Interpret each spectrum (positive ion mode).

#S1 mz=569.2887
Very strong (above 70% of base peak): 135.080 [C9H11O+] | Medium (10-30%): 173.096 [C12H13O+]; 285.148 [C18H21O3+]; 325.179 [C21H25O3+] | Weak (below 10%): 107.049 [C7H7O+]; 133.065 [C9H9O+]
Interpretation: Tentatively CC(C)(c1ccc(O)cc1)c1ccc(OCC(O)COc2ccc(C(C)(C)c3ccc(OCC4CO4)cc3)cc2)cc1 or a related isomer (C36H40O6, [M+H]+). Likely class: Benzene and substituted derivatives. Elutes at 14.1 min.
Structure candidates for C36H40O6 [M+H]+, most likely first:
CC1(C)c2ccc(cc2)OCC(O)COc2ccc(cc2)C(C)(C)c2ccc(cc2)OCC(O)COc2ccc1cc2, p=30%
CC(C)(c1ccc(O)cc1)c1ccc(OCC(O)COc2ccc(C(C)(C)c3ccc(OCC4CO4)cc3)cc2)cc1, p=25%
something else, p=45%

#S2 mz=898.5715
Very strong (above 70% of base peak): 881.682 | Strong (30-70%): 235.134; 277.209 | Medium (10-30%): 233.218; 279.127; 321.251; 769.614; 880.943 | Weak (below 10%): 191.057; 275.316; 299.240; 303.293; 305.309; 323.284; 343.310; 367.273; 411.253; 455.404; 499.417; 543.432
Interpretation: The ion is C44H84NO17+. This scan alone may not settle the call. Much of the strong signal is not assigned to this ion. Elutes at 15.2 min.

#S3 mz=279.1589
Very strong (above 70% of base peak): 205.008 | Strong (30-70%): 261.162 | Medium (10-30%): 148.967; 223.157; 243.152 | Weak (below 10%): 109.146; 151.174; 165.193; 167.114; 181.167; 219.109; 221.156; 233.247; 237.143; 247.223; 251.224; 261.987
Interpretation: The ion is C16H23O4+. This scan alone may not settle the call. Much of the strong signal is not assigned to this ion. Elutes at 12.8 min.

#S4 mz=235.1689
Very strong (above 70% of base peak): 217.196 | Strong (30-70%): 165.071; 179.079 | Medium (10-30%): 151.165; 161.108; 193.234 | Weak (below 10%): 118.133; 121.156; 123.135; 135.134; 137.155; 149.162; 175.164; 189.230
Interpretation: The ion is C15H23O2+. This scan alone may not settle the call. Much of the strong signal is not assigned to this ion. Elutes at 12.9 min.

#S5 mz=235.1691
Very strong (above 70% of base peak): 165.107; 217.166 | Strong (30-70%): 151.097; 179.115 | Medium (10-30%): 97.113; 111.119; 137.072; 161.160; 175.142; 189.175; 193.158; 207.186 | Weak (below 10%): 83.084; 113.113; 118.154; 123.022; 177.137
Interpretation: The ion is C15H23O2+. This scan alone may not settle the call. Much of the strong signal is not assigned to this ion. Elutes at 13.8 min.

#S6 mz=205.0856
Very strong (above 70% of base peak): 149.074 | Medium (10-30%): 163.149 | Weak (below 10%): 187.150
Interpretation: Best ion formula, uncertain: C12H13O3+. This scan alone may not settle the call. Much of the strong signal is not assigned to this ion. Elutes at 15.2 min.

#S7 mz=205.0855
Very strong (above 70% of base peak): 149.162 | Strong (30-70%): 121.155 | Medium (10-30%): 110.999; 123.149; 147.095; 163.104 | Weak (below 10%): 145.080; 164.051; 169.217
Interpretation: Best ion formula, uncertain: C12H13O3+. This scan alone may not settle the call. Much of the strong signal is not assigned to this ion. Elutes at 14.3 min.

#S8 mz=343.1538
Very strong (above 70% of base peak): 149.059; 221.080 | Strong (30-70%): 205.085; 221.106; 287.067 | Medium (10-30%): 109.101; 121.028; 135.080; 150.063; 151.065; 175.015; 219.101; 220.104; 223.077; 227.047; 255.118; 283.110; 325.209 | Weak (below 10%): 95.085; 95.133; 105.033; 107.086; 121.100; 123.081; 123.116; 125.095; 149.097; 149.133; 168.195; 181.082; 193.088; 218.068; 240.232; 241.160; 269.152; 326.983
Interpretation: Reads as calcium adduct ion (CaC14H27N2O5+). Elutes at 13.0 min.

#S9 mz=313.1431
Very strong (above 70% of base peak): 91.054 [C7H7+] | Strong (30-70%): 149.023 [C8H5O3+ loss of C11H16O]; 149.059 [C9H9O2+ loss of C10H12O2] | Medium (10-30%): 149.096 [C10H13O+ loss of C9H8O3] | Weak (below 10%): 99.091; 109.101 [C8H13+]
Interpretation: Tentatively Benzyl butyl phthalate, CCCCOC(=O)c1ccccc1C(=O)OCc1ccccc1 or a related isomer (C19H20O4, [M+H]+). Elutes at 14.1 min.
Structure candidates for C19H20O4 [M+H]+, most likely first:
Benzyl butyl phthalate, CCCCOC(=O)c1ccccc1C(=O)OCc1ccccc1, p=35%
something else, p=65%

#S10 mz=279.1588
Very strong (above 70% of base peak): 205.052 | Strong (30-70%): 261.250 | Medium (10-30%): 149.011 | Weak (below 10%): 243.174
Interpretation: The ion is C16H23O4+. This scan alone may not settle the call. Much of the strong signal is not assigned to this ion. Elutes at 14.4 min.

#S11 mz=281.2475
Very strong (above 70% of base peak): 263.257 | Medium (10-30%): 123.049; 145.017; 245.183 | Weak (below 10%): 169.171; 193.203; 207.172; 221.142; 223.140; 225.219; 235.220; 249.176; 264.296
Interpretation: Best ion formula, uncertain: C18H33O2+. This scan alone may not settle the call. Much of the strong signal is not assigned to this ion. Elutes at 13.5 min.

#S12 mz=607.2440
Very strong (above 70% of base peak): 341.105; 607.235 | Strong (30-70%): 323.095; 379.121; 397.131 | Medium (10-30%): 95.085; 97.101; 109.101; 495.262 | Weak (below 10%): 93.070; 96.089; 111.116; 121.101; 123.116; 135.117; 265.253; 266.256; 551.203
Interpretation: Tentative formulas, best first: C24H39N4O14+ (89% of fragment height). By mass alone: 135.117 C10H15+, 123.116 C9H15+, 121.101 C9H13+, 111.116 C8H15+, 109.101 C8H13+, 97.101 C7H13+, 95.085 C7H11+. Elutes at 14.6 min.

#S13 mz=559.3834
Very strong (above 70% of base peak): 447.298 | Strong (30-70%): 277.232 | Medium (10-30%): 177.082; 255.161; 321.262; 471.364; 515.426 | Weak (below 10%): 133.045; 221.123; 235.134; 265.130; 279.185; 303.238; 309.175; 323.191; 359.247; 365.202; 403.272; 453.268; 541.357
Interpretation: The ion is C30H55O9+. This scan alone may not settle the call. Elutes at 15.0 min.

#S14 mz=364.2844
Very strong (above 70% of base peak): 273.182; 290.210 [C18H28NO2+ loss of C4H10O] | Strong (30-70%): 149.059 [C9H9O2+]; 229.143; 272.175; 346.274 [C22H36NO2+ loss of H2O]; 347.256 [C22H35O3+ loss of NH3] | Medium (10-30%): 106.889; 109.101 [C8H13+]; 121.024; 123.080 [C8H11O+]; 123.116 [C9H15+]; 124.120; 140.142 [C9H18N+]; 151.146 [C11H19+]; 154.123 [C9H16NO+]; 196.927; 257.281; 291.215; 307.177; 329.246 [C22H33O2+ loss of H2O + NH3]; 336.877; 346.195; 346.993
Interpretation: Best ion formula, uncertain: C22H38NO3+. This scan alone may not settle the call. Elutes at 12.7 min.

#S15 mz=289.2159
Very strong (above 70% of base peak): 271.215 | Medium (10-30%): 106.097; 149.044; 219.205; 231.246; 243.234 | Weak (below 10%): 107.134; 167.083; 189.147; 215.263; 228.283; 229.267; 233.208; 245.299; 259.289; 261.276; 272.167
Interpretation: The ion is C19H29O2+. This scan alone may not settle the call. Much of the strong signal is not assigned to this ion. Elutes at 12.9 min.

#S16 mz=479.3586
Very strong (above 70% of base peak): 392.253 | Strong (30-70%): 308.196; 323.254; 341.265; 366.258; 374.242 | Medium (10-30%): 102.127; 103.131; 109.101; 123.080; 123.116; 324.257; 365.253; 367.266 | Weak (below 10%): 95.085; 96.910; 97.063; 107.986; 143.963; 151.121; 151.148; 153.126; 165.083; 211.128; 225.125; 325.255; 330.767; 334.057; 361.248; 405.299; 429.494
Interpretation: By mass alone: 151.148 C11H19+, 109.101 C8H13+, 102.127 C6H16N+, 95.085 C7H11+. Elutes at 12.9 min.

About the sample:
Source: Homo sapiens
Acquired on: LTQ Orbitrap Velos
Time: 12 h
Material: primary lung fibroblasts
Treatment: mock infection (control)
Method: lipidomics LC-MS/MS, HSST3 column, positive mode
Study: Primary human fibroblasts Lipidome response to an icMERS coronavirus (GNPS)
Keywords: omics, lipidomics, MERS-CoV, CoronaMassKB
